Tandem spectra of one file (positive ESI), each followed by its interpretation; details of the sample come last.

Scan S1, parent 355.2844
s (20-100%) | 55.0552 [C4H7+]; 67.0551 [C5H7+]; 69.0708 [C5H9+]; 79.0550 [C6H7+]; 81.0706 [C6H9+]; 83.0863 [C6H11+]; 93.0706 [C7H9+]; 95.0861 [C7H11+]; 109.1017 [C8H13+]; 121.1016 [C9H13+]; 123.1170 [C9H15+]; 245.2269 [C18H29+]; 263.2373 [C18H31O+ loss of C3H8O3]; 337.2741 [C21H37O3+ loss of H2O]
m (5-20%) | 57.0708 [C4H9+]; 91.0547 [C7H7+]; 97.1018 [C7H13+]; 105.0704 [C8H9+]; 107.0862 [C8H11+]; 119.0859 [C9H11+]; 133.1015 [C10H13+]; 135.1169 [C10H15+]; 137.1328 [C10H17+]; 147.1171 [C11H15+]; 149.1325 [C11H17+]; 161.1327 [C12H17+]; 163.1484 [C12H19+]; 175.1481 [C13H19+]
Assignment: C21H39O4+; most likely C21H38O4 as [M+H]+. No structure assigned. Estimated probability 0.97. Energy setting: 27.5.

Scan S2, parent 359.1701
s (20-100%) | 85.0291 [C4H5O2+]; 133.1013 [C10H13+]; 179.1068 [C11H15O2+]; 197.1174 [C11H17O3+]
m (5-20%) | 69.0343 [C4H5O+]; 86.0971; 93.0704 [C7H9+]; 97.0288 [C5H5O2+]; 105.0702 [C8H9+]; 107.0860 [C8H11+]; 135.1170 [C10H15+]; 161.0962 [C11H13O+]
w (0-5%) | 57.0342; 61.0291; 67.0551; 81.0340; 81.0705; 91.0547; 95.0497; 109.0287; 109.1016; 119.0857; 121.0649; 123.0438; 127.0390 [C6H7O3+]; 137.0962; 145.0499; 151.1118
Assignment: Tentatively CC1(C)CC(OC2OC(CO)C(O)C(O)C2O)CC2(C)OC(=O)C=C12 or a related isomer (C17H26O8, [M+H]+). Likely class: Organooxygen compounds. Estimated probability 0.60. Energy setting: 27.5.
Structure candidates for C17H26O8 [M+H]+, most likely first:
  CC1(C)CC(OC2OC(CO)C(O)C(O)C2O)CC2(C)OC(=O)C=C12 0.60
  something else 0.40

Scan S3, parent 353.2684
s (20-100%) | 67.0551 [C5H7+]; 79.0550 [C6H7+]; 81.0706 [C6H9+]; 93.0705 [C7H9+]; 95.0861 [C7H11+]; 107.0859 [C8H11+]; 109.1016 [C8H13+]; 121.1015 [C9H13+]; 123.1170 [C9H15+]; 135.1169 [C10H15+]; 243.2112 [C18H27+]; 261.2214 [C18H29O+ loss of C3H8O3]; 353.2686 [C21H37O4+ (precursor)]
m (5-20%) | 55.0552 [C4H7+]; 69.0707 [C5H9+]; 91.0548 [C7H7+]; 105.0703 [C8H9+]; 119.0858 [C9H11+]; 131.0858 [C10H11+]; 133.1010 [C10H13+]; 145.1011 [C11H13+]; 147.1171 [C11H15+]; 149.1325 [C11H17+]; 159.1170 [C12H15+]; 163.1482 [C12H19+]; 173.1328 [C13H17+]; 187.1486 [C14H19+]; 335.2585 [C21H35O3+ loss of H2O]
Assignment: Tentatively the lipid MG 18:3 (C21H36O4, [M+H]+). Estimated probability 0.57. Energy setting: 27.5.

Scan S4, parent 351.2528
s (20-100%) | 67.0551 [C5H7+]; 79.0550 [C6H7+]; 81.0706 [C6H9+]; 91.0549 [C7H7+]; 93.0705 [C7H9+]; 95.0861 [C7H11+]; 105.0703 [C8H9+]; 107.0860 [C8H11+]; 109.1015 [C8H13+]; 119.0860 [C9H11+]; 121.1014 [C9H13+]; 133.1014 [C10H13+]; 135.1170 [C10H15+]; 145.1014 [C11H13+]; 147.1170 [C11H15+]; 149.1328 [C11H17+]; 161.1325 [C12H17+]; 241.1952 [C18H25+]; 259.2059 [C18H27O+ loss of C3H8O3]; 351.2541 [C21H35O4+ (precursor)]
m (5-20%) | 55.0552 [C4H7+]; 69.0707 [C5H9+]; 131.0860 [C10H11+]; 159.1172 [C12H15+]; 171.1171 [C13H15+]; 175.1482 [C13H19+]; 185.1321 [C14H17+]; 277.2169 [C18H29O2+ loss of C3H6O2]
Assignment: C21H35O4+; most likely C21H34O4 as [M+H]+. No structure assigned. Estimated probability 0.93. Energy setting: 27.5.

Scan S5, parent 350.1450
s (20-100%) | 111.0445 [C6H7O2+]; 139.0392 [C7H7O3+]; 171.0654 [C8H11O4+]
m (5-20%) | 85.0291 [C4H5O2+]
w (0-5%) | 55.0188; 65.0396 [C5H5+]; 67.0549; 68.9979; 69.0343; 70.0659; 72.0816; 81.0340; 83.0497; 84.0451; 86.0969; 93.0340; 97.0289; 99.0445; 103.0545; 109.0289; 121.0395; 127.0391; 145.0495; 156.0418; 173.0922; 180.0869; 180.1020; 261.1272
Assignment: Tentatively COc1ccc(O)c(OC2OC(CO)C(O)C(O)C2O)c1OC or a related isomer (C14H20O9, [M+NH4]+). Likely class: Organooxygen compounds. Estimated probability 0.51. Energy setting: 27.5.
Structure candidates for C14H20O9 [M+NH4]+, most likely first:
  Koaburaside, COc1cc(OC2OC(CO)C(O)C(O)C2O)cc(OC)c1O 0.23
  Leonuriside A, COc1cc(O)cc(OC)c1OC1OC(CO)C(O)C(O)C1O 0.10
  COc1ccc(O)c(OC2OC(CO)C(O)C(O)C2O)c1OC 0.05
  something else 0.62

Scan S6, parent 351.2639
s (20-100%) | 137.0599 [C8H9O2+]
m (5-20%) | 81.0708 [C6H9+]; 306.2064 [C18H28NO3+ loss of C2H7N]
w (0-5%) | 55.0551; 67.0550 [C5H7+]; 69.0706; 71.8898; 79.0551; 83.0863; 91.0549; 93.0705; 95.0861 [C7H11+]; 97.0657; 105.0702; 107.0860; 109.1016; 119.0859; 121.1016; 122.0366; 133.1017; 135.1167; 145.1025; 153.1275; 170.1539; 182.1543 [C11H20NO+]; 241.1963; 270.0554; 347.1513
Assignment: Ion formula probably C20H35N2O3+. Estimated probability 0.63. Energy setting: 27.5.
Structure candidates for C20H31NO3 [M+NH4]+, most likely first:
  N-[(4-hydroxy-3-methoxyphenyl)methyl]dodec-9-enamide, CCC=CCCCCCCCC(=O)NCc1ccc(O)c(OC)c1 0.14
  N-[(4-ethoxy-3-methoxyphenyl)methyl]-8-methylnon-6-enamide, CCOc1ccc(CNC(=O)CCCCC=CC(C)C)cc1OC 0.10
  something else 0.76

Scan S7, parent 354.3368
s (20-100%) | 354.3368 [C22H44NO2+ (precursor)]
m (5-20%) | 55.0552 [C4H7+]; 57.0708 [C4H9+]; 58.0661 [C3H8N+]; 67.0550 [C5H7+]; 69.0708 [C5H9+]; 70.0660 [C4H8N+]; 71.0864 [C5H11+]; 81.0705 [C6H9+]; 83.0861 [C6H11+]; 84.0814 [C5H10N+]; 95.0862 [C7H11+]; 97.1018 [C7H13+]; 109.1018 [C8H13+]; 336.3260 [C22H42NO+ loss of H2O]
w (0-5%) | 60.0452 [C2H6NO+]; 72.0451 [C3H6NO+]; 74.0609 [C3H8NO+]; 79.0550 [C6H7+]; 85.1018 [C6H13+]; 86.0607 [C4H8NO+]; 93.0704 [C7H9+]; 111.1173 [C8H15+]; 123.1170 [C9H15+]; 268.3000 [C18H38N+ loss of C4H6O2]; 306.3156 [C21H40N+ loss of CH4O2]; 308.3317 [C21H42N+ loss of CH2O2]; 326.3431 [C21H44NO+ loss of CO]
Assignment: C22H44NO2+; most likely C22H43NO2 as [M+H]+. No structure assigned. Estimated probability 0.75. Energy setting: 27.5.

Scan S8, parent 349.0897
s (20-100%) | 185.0424 [C6H10NaO5+]; 187.0369 [C9H8NaO3+]; 349.0901 [C15H18NaO8+ (precursor)]
m (5-20%) | 81.0707 [C6H9+]; 84.0452; 87.0270; 122.0273; 202.0898; 220.1008
w (0-5%) | 57.0343; 58.9961; 70.0659; 70.9661; 76.0225; 79.0550; 84.0814; 86.0065; 86.0971; 86.9905; 99.0810; 105.0010; 123.0446; 130.0500; 132.0115; 159.0471; 203.0738; 331.0434; 331.1327
Assignment: Tentatively Coumaroyl Hexoside, O=C(C=Cc1ccc(O)cc1)OC1OC(CO)C(O)C(O)C1O or a related isomer (C15H18O8, [M+Na]+). Estimated probability 0.68. Energy setting: 27.5.
Structure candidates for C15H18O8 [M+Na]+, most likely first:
  Coumaroyl Hexoside, O=C(C=Cc1ccc(O)cc1)OC1OC(CO)C(O)C(O)C1O 0.10
  something else 0.90

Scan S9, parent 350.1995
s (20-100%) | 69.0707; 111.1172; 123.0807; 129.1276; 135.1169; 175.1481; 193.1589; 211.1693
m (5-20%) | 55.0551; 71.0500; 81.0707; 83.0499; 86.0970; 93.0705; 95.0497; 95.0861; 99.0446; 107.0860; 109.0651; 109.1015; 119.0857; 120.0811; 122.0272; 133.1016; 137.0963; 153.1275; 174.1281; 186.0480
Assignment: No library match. Formula: undetermined. Fragments with one fitting formula: 174.1281 C12H16N+, 153.1275 C10H17O+, 137.0963 C9H13O+, 135.1169 C10H15+, 133.1016 C10H13+, 129.1276 C8H17O+, 123.0807 C8H11O+, 120.0811 C8H10N+, 119.0857 C9H11+, 111.1172 C8H15+, 109.1015 C8H13+, 109.0651 C7H9O+, 107.0860 C8H11+, 99.0446 C5H7O2+, 95.0861 C7H11+, 95.0497 C6H7O+, 93.0705 C7H9+, 86.0970 C5H12N+, 83.0499 C5H7O+, 81.0707 C6H9+. Often a marker: 120.0811 (phenylalanine immonium); isomers are possible. Energy setting: 27.5.

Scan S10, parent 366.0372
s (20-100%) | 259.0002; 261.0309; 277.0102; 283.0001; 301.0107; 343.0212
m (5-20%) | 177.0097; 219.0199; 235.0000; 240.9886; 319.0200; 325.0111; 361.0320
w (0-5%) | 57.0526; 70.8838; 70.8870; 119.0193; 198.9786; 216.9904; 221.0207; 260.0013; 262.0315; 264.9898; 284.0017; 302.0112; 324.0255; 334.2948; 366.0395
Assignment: Likely metal adduct ion. Estimated probability 0.53. Energy setting: 27.5.

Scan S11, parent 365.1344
s (20-100%) | 245.0926 [C13H13N2O3+]; 263.1029 [C13H15N2O4+]; 305.1133 [C15H17N2O5+ loss of C2H4O2]; 323.1239 [C15H19N2O6+ loss of C2H2O]; 365.1346 [C17H21N2O7+ (precursor)]
m (5-20%) | 176.0710 [C10H10NO2+]; 199.0867 [C12H11N2O+]; 203.0816 [C11H11N2O2+]; 217.0979 [C12H13N2O2+]; 227.0819 [C13H11N2O2+]; 241.0975 [C14H13N2O2+]; 259.1077 [C14H15N2O3+]; 287.1028 [C15H15N2O4+ loss of C2H6O3]; 291.0974 [C14H15N2O5+ loss of C3H6O2]; 333.1084 [C16H17N2O6+ loss of CH4O]
w (0-5%) | 148.0758 [C9H10NO+]; 166.0502 [C8H8NO3+]; 175.0871 [C10H11N2O+]; 189.1025; 200.0718 [C12H10NO2+]; 213.1026 [C13H13N2O+]; 228.0657 [C13H10NO3+]; 235.1081; 242.0815 [C14H12NO3+]; 247.1079; 269.0916 [C15H13N2O3+ loss of C2H8O4]; 273.0874 [C14H13N2O4+ loss of C3H8O3]; 315.0981 [C16H15N2O5+ loss of CH6O2]
Assignment: C17H21N2O7+; most likely C17H20N2O7 as [M+H]+. No structure assigned. Estimated probability 0.87. Energy setting: 27.5.

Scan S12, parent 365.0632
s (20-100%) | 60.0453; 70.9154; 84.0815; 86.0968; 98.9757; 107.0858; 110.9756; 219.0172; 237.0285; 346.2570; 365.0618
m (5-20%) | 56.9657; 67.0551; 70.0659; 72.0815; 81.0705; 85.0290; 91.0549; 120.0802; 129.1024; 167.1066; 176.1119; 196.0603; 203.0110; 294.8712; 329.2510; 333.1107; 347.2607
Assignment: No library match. Formula: undetermined. Neutral losses: C6H10O5 to 203.0110. Fragments with one fitting formula: 129.1024 C6H13N2O+, 107.0858 C8H11+, 91.0549 C7H7+, 86.0968 C5H12N+, 85.0290 C4H5O2+, 84.0815 C5H10N+, 81.0705 C6H9+, 72.0815 C4H10N+, 70.0659 C4H8N+. Often a marker: 91.0549 (benzyl or tropylium), 86.0968 (leucine or isoleucine immonium), 84.0815 (lysine or pipecolate immonium); isomers are possible. Energy setting: 27.5.

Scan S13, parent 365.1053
s (20-100%) | 185.0428 [C6H10NaO5+]; 203.0535 [C6H12NaO6+]; 365.1063 [C12H22NaO11+ (precursor)]
m (5-20%) | 119.0194; 130.0653; 143.0190 [C2H7O7+]; 155.0188 [C3H7O7+]; 161.0297; 173.0296 [C3H9O8+]; 185.0293 [C4H9O8+]; 221.0299 [C7H9O8+]; 234.9906; 245.0510 [C6H13O10+]; 275.0983 [C8H19O10+ loss of C4H3NaO]; 293.1082
w (0-5%) | 85.0290 [C4H5O2+]; 101.0088; 131.0193; 145.0353; 157.0766; 185.0676; 203.0804; 221.0517; 222.0879; 243.0771; 263.0624 [C6H15O11+]; 275.0220; 319.0485
Assignment: C12H22NaO11+; most likely C12H22O11 as [M+Na]+. No structure assigned. Estimated probability 0.73. Energy setting: 27.5.

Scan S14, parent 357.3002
s (20-100%) | 55.0552 [C4H7+]; 57.0708 [C4H9+]; 67.0551 [C5H7+]; 69.0707 [C5H9+]; 71.0864 [C5H11+]; 79.0550 [C6H7+]; 81.0706 [C6H9+]; 83.0863 [C6H11+]; 93.0705 [C7H9+]; 95.0861 [C7H11+]; 97.0652 [C6H9O+]; 97.1018 [C7H13+]; 107.0858 [C8H11+]; 109.1017 [C8H13+]; 121.1016 [C9H13+]; 135.1171 [C10H15+]; 149.1326 [C11H17+]; 247.2424 [C18H31+]; 265.2530 [C18H33O+ loss of C3H8O3]; 339.2897 [C21H39O3+ loss of H2O]
m (5-20%) | 57.0343 [C3H5O+]; 85.1018 [C6H13+]; 111.0807 [C7H11O+]; 111.1171 [C8H15+]; 123.1174 [C9H15+]; 163.1482 [C12H19+]; 177.1640 [C13H21+]; 357.3001 [C21H41O4+ (precursor)]
Assignment: Tentatively the lipid MG 18:1 (C21H40O4, [M+H]+). Estimated probability 0.51. Energy setting: 27.5.

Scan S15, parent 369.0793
s (20-100%) | 369.0794 [C14H18NaO10+ (precursor)]
w (0-5%) | 85.0288 [C4H5O2+]; 94.9143; 118.9856; 175.0386 [C10H7O3+]; 185.0423 [C6H10NaO5+]; 207.0264 [C8H8NaO5+]; 207.0657 [C11H11O4+]; 226.7832
Assignment: Ion formula probably C14H18NaO10+. Estimated probability 0.86. Energy setting: 27.5.

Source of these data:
Species named by the depositors: Pleuropterus multiflorus
Mass spectrometer: Q Exactive
Study: Reference metabolome of Pleuropterus multiflorus, several tissues, redundant spectra removed
